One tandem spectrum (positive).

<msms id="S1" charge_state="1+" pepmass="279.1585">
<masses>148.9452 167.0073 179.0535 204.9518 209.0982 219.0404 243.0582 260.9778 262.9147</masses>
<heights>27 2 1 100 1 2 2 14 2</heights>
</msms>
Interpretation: Ion formula probably C16H23O4+. This scan alone may not settle the call. Much of the strong signal is not assigned to this ion. RT 1.5 min.

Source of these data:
Mass spectrometer: LTQ Velos ETD
Method: LC-MS/MS lipidomics positive mode
Run type: blank
Title: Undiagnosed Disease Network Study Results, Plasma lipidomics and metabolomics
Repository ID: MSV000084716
